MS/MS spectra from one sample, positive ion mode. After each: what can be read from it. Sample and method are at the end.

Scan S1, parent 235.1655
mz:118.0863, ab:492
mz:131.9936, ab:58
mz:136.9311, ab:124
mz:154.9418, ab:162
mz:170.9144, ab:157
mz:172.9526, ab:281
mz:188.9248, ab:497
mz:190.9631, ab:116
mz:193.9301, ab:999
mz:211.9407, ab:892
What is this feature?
Ion formula C10H23N2O4+; adduct and structure open. Some main peaks are unassigned, so the spectrum may be mixed. RT 20 s.

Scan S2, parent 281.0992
mz:88.0489, ab:60
mz:136.0617, ab:999, ann:C5H6N5+
mz:162.0412, ab:533, ann:C6H4N5O+
mz:237.0928, ab:72
mz:281.0991, ab:147, ann:C10H13N6O4+ precursor
Best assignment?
Likely formula C10H12N6O4 ([M+H]+, ion C10H13N6O4+). RT 118 s.
Possible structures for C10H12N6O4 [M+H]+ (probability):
- 23% 3-hydroxy-2-(7H-purin-6-ylcarbamoylamino)butanoic acid, CC(O)C(NC(=O)Nc1ncnc2nc[nH]c12)C(=O)O
- 4% 3-hydroxy-2-(7H-purin-2-ylcarbamoylamino)butanoic acid, CC(O)C(NC(=O)Nc1ncc2[nH]cnc2n1)C(=O)O
- 73% not listed

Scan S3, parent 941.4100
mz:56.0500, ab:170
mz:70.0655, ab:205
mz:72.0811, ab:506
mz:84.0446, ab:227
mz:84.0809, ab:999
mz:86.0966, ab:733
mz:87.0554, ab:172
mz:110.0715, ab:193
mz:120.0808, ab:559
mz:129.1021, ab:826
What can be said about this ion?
No annotation. RT 243 s.

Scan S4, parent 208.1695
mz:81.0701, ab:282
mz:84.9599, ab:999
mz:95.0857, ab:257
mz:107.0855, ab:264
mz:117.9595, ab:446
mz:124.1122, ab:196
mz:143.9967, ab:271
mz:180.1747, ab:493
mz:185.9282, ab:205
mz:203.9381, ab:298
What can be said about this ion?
Best ion formula, uncertain: C13H22NO+. Some main peaks are unassigned, so the spectrum may be mixed. RT 260 s.

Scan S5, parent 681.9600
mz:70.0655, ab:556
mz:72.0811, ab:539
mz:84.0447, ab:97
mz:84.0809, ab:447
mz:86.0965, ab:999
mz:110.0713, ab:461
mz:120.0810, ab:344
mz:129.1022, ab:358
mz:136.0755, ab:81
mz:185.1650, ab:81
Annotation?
Not annotated. RT 268 s.

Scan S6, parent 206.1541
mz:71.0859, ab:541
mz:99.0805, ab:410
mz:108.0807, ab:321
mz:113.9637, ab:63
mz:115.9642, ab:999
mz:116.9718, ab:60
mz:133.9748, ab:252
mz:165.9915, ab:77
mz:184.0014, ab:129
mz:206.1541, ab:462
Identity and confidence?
Best ion formula, uncertain: C13H20NO+. RT 320 s.

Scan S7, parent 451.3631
mz:60.0815, ab:60
mz:69.0703, ab:59, ann:C5H9+
mz:85.0286, ab:701, ann:C4H5O2+
mz:89.0598, ab:999
mz:133.0859, ab:472
mz:169.9617, ab:73
mz:177.1129, ab:100
What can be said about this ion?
Best ion formula, uncertain: C24H51O7+. Class: Organooxygen compounds. RT 420 s.
Possible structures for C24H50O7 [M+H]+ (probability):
- 28% Hexaethylene glycol monododecyl ether, CCCCCCCCCCCCOCCOCCOCCOCCOCCOCCO
- 72% not listed

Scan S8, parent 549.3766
mz:204.8086, ab:44
mz:211.0951, ab:288, ann:C9H16NaO4+
mz:238.8380, ab:46
mz:339.2924, ab:82
mz:549.3759, ab:999, ann:C30H54NaO7+ precursor
Best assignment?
Best ion formula, uncertain: C30H54NaO7+. RT 510 s.

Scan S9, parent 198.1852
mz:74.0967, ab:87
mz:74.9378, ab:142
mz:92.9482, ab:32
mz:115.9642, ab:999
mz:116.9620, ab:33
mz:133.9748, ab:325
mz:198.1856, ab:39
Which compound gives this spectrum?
Best ion formula, uncertain: C12H24NO+. A better scan would help confirm this. Some main peaks are unassigned, so the spectrum may be mixed. RT 545 s.

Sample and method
Source: Mus musculus
Mass spectrometer: Q Exactive
Material: vagina
Sex: female
Method: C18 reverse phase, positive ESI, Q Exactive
Extract: methanol-water (1:1)
Title: ABX 3D Mouse Plates 17-21
Tags: Antibiotics, mouse models
